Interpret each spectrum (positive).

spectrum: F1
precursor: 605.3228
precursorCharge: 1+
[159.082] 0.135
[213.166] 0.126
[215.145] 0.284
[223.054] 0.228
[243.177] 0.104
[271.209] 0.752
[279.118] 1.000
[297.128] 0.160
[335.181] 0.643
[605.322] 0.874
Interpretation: [M+H]+ of C33H50O6P2; probably Bis (2,4-di-tert-butylphenyl) pentaerythritol diphosphite, CC(C)(C)c1ccc(OP2OCC3(CO2)COP(Oc2ccc(C(C)(C)C)cc2C(C)(C)C)OC3)c(C(C)(C)C)c1 or a near isomer. Confidence 0.90. Eluted at 4234 s.
Annotated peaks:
- 159.082: C11H11O+
- 213.166: C16H21+
- 215.145: C15H19O+
- 243.177: C17H23O+
- 271.209: C19H27O+
- 605.322: precursor
Chance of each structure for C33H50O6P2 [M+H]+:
- Bis (2,4-di-tert-butylphenyl) pentaerythritol diphosphite, CC(C)(C)c1ccc(OP2OCC3(CO2)COP(Oc2ccc(C(C)(C)C)cc2C(C)(C)C)OC3)c(C(C)(C)C)c1, p=38%
- not listed, p=62%

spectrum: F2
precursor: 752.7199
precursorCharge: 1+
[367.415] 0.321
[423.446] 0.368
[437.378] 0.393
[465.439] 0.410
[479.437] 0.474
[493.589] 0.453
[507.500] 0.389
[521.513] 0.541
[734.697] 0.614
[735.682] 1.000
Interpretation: Best ion formula, uncertain: C47H94NO5+. A better scan would help confirm this. Eluted at 4310 s.

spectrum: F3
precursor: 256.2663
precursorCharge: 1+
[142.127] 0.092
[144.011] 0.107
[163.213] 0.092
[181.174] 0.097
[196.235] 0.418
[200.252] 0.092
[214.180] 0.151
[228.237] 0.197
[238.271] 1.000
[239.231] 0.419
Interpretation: Mass differences fit C2H4 to 228.237. Eluted at 4276 s.

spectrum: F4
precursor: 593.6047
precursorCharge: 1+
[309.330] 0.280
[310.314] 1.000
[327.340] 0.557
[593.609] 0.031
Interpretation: [M+H]+ of C38H76N2O2; probably CCCCCCCCCCCCCCCCCC(=O)NCCNC(=O)CCCCCCCCCCCCCCCCC or a near isomer. Confidence 0.75. Eluted at 4205 s.
Annotated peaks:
- 309.330: C20H41N2+
- 310.314: C20H40NO+
- 327.340: C20H43N2O+
- 593.609: precursor
Chance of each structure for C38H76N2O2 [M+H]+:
- CCCCCCCCCCCCCCCCCC(=O)NCCNC(=O)CCCCCCCCCCCCCCCCC, p=75%
- not listed, p=25%

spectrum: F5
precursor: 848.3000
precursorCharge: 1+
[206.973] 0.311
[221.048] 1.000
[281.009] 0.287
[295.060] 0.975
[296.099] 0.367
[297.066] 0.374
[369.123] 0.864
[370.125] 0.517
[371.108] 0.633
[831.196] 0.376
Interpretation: Reads as siloxane background ion. A better scan would help confirm this. Confidence 0.93. Eluted at 4254 s.

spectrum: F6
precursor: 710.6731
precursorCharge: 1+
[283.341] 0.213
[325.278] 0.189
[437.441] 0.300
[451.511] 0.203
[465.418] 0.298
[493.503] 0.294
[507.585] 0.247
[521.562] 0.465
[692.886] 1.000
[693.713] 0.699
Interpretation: Best ion formula, uncertain: C44H88NO5+. A better scan would help confirm this. Eluted at 4224 s.

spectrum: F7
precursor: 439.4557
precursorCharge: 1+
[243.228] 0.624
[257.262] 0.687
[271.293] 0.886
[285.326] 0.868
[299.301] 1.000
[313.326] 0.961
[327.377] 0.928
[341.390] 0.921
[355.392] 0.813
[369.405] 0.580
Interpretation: Ion formula C29H59O2+; adduct and structure open. A better scan would help confirm this. Much of the strong signal is not assigned to this ion. Eluted at 4214 s.

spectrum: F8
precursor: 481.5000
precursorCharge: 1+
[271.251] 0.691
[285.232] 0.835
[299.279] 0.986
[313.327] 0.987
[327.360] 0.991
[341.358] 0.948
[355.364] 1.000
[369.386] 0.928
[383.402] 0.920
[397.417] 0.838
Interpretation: Best ion formula, uncertain: C32H65O2+. A better scan would help confirm this. Much of the strong signal is not assigned to this ion. Eluted at 4318 s.

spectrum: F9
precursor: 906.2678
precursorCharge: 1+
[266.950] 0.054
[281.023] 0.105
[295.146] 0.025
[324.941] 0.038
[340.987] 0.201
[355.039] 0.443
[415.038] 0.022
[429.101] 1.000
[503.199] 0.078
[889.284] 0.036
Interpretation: Reads as siloxane background ion. A better scan would help confirm this. Confidence 0.93. Eluted at 4252 s.

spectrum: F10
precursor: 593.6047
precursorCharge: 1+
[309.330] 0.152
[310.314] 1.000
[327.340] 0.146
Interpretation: [M+H]+ of C38H76N2O2; probably CCCCCCCCCCCCCCCCCC(=O)NCCNC(=O)CCCCCCCCCCCCCCCCC or a near isomer. Confidence 0.75. Eluted at 4270 s.
Annotated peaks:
- 309.330: C20H41N2+
- 310.314: C20H40NO+
- 327.340: C20H43N2O+
Chance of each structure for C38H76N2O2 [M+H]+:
- CCCCCCCCCCCCCCCCCC(=O)NCCNC(=O)CCCCCCCCCCCCCCCCC, p=75%
- not listed, p=25%

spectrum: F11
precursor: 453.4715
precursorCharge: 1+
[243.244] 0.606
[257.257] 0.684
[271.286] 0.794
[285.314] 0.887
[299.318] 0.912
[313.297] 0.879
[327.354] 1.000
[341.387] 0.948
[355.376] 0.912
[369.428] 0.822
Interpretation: Best ion formula, uncertain: C30H61O2+. A better scan would help confirm this. Much of the strong signal is not assigned to this ion. Eluted at 4250 s.

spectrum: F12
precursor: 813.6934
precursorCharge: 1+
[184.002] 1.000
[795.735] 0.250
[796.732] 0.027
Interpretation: C47H94N2O6P+; most likely C47H93N2O6P as [M+H]+. No structure assigned. Confidence 0.80. Eluted at 4221 s.
Annotated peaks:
- 184.002: C3H7NO6P+

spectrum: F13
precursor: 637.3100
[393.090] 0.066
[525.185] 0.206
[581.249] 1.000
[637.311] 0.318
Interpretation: Mass differences fit C4H8 to 581.249. Candidate ion formulas, none certain: C29H49O15+ (score 0.37, explains 100%). Eluted at 4211 s.

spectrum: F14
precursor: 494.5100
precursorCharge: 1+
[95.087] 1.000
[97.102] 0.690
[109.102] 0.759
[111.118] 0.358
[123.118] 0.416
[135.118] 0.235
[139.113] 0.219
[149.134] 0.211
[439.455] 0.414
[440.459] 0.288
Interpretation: Low-mass fragments fit 111.118 C8H15+, 97.102 C7H13+. Eluted at 4216 s.

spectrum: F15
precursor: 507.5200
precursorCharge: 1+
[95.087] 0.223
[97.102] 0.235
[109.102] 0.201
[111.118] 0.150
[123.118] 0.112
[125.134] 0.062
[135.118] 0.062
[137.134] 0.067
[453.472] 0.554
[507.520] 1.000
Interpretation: Best ion formula, uncertain: C34H67O2+. Confidence 0.52. Eluted at 4296 s.
Annotated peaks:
- 95.087: C7H11+
- 97.102: C7H13+
- 109.102: C8H13+
- 111.118: C8H15+
- 123.118: C9H15+
- 125.134: C9H17+
- 135.118: C10H15+
- 137.134: C10H17+
- 453.472: C30H61O2+ (loss of C4H6)
- 507.520: precursor

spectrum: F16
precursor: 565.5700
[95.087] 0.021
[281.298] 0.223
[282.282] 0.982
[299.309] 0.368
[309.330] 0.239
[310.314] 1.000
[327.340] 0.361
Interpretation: [M+H]+ of C36H72N2O2; probably N-[2-(hexadecanoylamino)ethyl]octadecanamide, CCCCCCCCCCCCCCCCCC(=O)NCCNC(=O)CCCCCCCCCCCCCCC or a near isomer. Likely class: Fatty Acyls. Confidence 0.73. Eluted at 4263 s.
Annotated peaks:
- 281.298: C18H37N2+
- 282.282: C18H36NO+
- 299.309: C18H39N2O+
- 309.330: C20H41N2+
- 310.314: C20H40NO+
- 327.340: C20H43N2O+
Chance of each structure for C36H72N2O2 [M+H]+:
- N-[2-(hexadecanoylamino)ethyl]octadecanamide, CCCCCCCCCCCCCCCCCC(=O)NCCNC(=O)CCCCCCCCCCCCCCC, p=73%
- not listed, p=27%

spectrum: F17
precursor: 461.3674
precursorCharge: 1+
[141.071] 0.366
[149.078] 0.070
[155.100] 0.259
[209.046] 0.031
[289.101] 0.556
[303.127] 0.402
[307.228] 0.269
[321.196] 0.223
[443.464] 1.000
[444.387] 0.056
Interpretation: Best ion formula, uncertain: C29H49O4+. A better scan would help confirm this. Much of the strong signal is not assigned to this ion. Eluted at 4331 s.

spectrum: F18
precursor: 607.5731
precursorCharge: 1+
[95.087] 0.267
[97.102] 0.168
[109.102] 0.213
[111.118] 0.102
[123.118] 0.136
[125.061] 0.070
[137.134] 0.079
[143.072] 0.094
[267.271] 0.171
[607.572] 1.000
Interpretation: Ion formula C39H75O4+; adduct and structure open. Confidence 1.00. Eluted at 4208 s.
Annotated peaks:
- 95.087: C7H11+
- 97.102: C7H13+
- 109.102: C8H13+
- 111.118: C8H15+
- 123.118: C9H15+
- 125.061: C7H9O2+
- 137.134: C10H17+
- 143.072: C7H11O3+
- 267.271: C18H35O+
- 607.572: precursor

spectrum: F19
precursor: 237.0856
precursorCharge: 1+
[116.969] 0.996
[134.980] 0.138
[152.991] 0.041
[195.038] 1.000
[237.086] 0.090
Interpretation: Reads as calcium adduct ion (CaC8H21O3S+). Confidence 0.93. Eluted at 4253 s.

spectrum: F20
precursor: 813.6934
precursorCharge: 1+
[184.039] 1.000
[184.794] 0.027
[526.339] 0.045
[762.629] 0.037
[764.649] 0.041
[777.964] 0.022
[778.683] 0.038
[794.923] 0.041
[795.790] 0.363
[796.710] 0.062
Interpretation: Best ion formula, uncertain: C47H94N2O6P+. A better scan would help confirm this. Confidence 0.69. Eluted at 4299 s.

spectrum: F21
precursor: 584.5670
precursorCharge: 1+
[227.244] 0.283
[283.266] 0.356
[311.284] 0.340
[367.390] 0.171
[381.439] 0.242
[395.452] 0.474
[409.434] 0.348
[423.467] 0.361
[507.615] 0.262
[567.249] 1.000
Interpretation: Best ion formula, uncertain: C36H74NO4+. Eluted at 4275 s.

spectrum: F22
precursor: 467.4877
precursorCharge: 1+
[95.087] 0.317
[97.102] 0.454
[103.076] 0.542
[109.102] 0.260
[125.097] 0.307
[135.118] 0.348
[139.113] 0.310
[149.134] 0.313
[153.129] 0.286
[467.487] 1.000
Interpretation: C31H63O2+; most likely C31H62O2 as [M+H]+. No structure assigned. Confidence 0.76. Eluted at 4290 s.
Annotated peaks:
- 95.087: C7H11+
- 97.102: C7H13+
- 103.076: C5H11O2+
- 109.102: C8H13+
- 125.097: C8H13O+
- 135.118: C10H15+
- 139.113: C9H15O+
- 149.134: C11H17+
- 153.129: C10H17O+
- 467.487: precursor
Chance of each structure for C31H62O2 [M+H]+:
- Methyl triacontanoate, CCCCCCCCCCCCCCCCCCCCCCCCCCCCCC(=O)OC, p=12%
- not listed, p=88%

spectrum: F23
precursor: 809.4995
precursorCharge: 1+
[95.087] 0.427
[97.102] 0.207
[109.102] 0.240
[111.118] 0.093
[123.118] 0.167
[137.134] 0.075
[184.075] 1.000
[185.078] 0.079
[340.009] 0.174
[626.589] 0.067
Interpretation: Low-mass fragments fit 137.134 C10H17+, 111.118 C8H15+, 97.102 C7H13+. Eluted at 4278 s.

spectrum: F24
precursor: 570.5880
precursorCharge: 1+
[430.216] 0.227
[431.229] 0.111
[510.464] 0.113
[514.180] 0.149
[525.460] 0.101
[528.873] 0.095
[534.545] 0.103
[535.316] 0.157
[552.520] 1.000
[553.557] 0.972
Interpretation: Best ion formula, uncertain: C36H76NO3+. A better scan would help confirm this. Eluted at 4320 s.

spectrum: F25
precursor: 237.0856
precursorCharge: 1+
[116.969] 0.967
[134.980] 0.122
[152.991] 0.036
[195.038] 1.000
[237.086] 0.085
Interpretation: Reads as calcium adduct ion (CaC8H21O3S+). Confidence 0.93. Eluted at 4315 s.

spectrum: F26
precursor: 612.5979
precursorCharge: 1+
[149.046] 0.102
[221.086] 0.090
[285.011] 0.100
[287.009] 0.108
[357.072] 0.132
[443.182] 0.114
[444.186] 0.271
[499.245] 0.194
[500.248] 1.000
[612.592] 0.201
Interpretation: Best ion formula, uncertain: C38H78NO4+. A better scan would help confirm this. Much of the strong signal is not assigned to this ion. Eluted at 4332 s.

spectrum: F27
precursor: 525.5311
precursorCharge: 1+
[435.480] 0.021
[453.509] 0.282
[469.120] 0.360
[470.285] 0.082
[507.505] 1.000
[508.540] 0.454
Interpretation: Best ion formula, uncertain: C34H69O3+. A better scan would help confirm this. Much of the strong signal is not assigned to this ion. Eluted at 4239 s.

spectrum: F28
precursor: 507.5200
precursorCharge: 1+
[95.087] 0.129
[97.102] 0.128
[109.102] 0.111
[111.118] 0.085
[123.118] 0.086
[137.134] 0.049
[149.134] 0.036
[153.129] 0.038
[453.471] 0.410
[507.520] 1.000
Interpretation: Best ion formula, uncertain: C34H67O2+. Confidence 0.52. Eluted at 4233 s.
Annotated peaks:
- 95.087: C7H11+
- 97.102: C7H13+
- 109.102: C8H13+
- 111.118: C8H15+
- 123.118: C9H15+
- 137.134: C10H17+
- 149.134: C11H17+
- 153.129: C10H17O+
- 453.471: C30H61O2+ (loss of C4H6)
- 507.520: precursor

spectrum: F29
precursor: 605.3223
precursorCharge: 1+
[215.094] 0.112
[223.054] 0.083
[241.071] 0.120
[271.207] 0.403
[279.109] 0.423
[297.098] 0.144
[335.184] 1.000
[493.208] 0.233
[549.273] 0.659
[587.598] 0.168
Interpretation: [M+H]+ of C33H50O6P2, probably Bis (2,4-di-tert-butylphenyl) pentaerythritol diphosphite, CC(C)(C)c1ccc(OP2OCC3(CO2)COP(Oc2ccc(C(C)(C)C)cc2C(C)(C)C)OC3)c(C(C)(C)C)c1. A better scan would help confirm this. Confidence 0.73. Eluted at 4298 s.
Annotated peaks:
- 271.207: C19H27O+
- 335.184: C19H28O3P+
Chance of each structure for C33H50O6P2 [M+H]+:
- Bis (2,4-di-tert-butylphenyl) pentaerythritol diphosphite, CC(C)(C)c1ccc(OP2OCC3(CO2)COP(Oc2ccc(C(C)(C)C)cc2C(C)(C)C)OC3)c(C(C)(C)C)c1, p=73%
- not listed, p=27%

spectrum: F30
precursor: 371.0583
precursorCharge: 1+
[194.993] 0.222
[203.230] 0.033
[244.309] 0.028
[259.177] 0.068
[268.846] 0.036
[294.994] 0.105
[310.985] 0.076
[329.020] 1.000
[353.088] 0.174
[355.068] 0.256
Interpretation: Candidate ion formulas, none certain: C14H15N2O8S+ (score 0.13, explains 51%). Eluted at 4330 s.

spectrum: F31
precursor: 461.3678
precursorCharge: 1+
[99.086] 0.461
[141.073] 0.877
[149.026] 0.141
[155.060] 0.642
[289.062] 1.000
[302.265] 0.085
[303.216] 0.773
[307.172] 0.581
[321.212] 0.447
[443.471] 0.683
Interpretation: Ion formula C29H49O4+; adduct and structure open. A better scan would help confirm this. Much of the strong signal is not assigned to this ion. Eluted at 4269 s.

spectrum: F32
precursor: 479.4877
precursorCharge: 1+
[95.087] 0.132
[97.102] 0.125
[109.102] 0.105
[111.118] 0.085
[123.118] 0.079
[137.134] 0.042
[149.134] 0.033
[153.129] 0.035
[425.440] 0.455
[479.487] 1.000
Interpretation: Best ion formula, uncertain: C32H63O2+. Confidence 0.58. Eluted at 4206 s.
Annotated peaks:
- 95.087: C7H11+
- 97.102: C7H13+
- 109.102: C8H13+
- 111.118: C8H15+
- 123.118: C9H15+
- 137.134: C10H17+
- 149.134: C11H17+
- 153.129: C10H17O+
- 425.440: C28H57O2+ (loss of C4H6)
- 479.487: precursor

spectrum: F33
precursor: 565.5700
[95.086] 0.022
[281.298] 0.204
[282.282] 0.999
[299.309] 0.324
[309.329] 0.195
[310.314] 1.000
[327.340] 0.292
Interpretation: [M+H]+ of C36H72N2O2; probably N-[2-(hexadecanoylamino)ethyl]octadecanamide, CCCCCCCCCCCCCCCCCC(=O)NCCNC(=O)CCCCCCCCCCCCCCC or a near isomer. Likely class: Fatty Acyls. Confidence 0.73. Eluted at 4326 s.
Annotated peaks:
- 281.298: C18H37N2+
- 282.282: C18H36NO+
- 299.309: C18H39N2O+
- 309.329: C20H41N2+
- 310.314: C20H40NO+
- 327.340: C20H43N2O+
Chance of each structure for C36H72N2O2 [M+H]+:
- N-[2-(hexadecanoylamino)ethyl]octadecanamide, CCCCCCCCCCCCCCCCCC(=O)NCCNC(=O)CCCCCCCCCCCCCCC, p=73%
- not listed, p=27%

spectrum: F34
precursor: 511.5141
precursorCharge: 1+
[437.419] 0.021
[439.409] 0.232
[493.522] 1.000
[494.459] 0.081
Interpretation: Best ion formula, uncertain: C33H67O3+. A better scan would help confirm this. Much of the strong signal is not assigned to this ion. Eluted at 4213 s.

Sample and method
Sample origin: Mus musculus
MS platform: LTQ Orbitrap Velos
Preparation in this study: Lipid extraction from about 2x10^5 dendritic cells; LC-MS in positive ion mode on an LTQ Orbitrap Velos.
Sample metadata: material: dendritic cells; treatment: West Nile virus wild type (WNV-NY); method: lipidomics, positive mode, LTQ Orbitrap Velos; time: 4 h
Study: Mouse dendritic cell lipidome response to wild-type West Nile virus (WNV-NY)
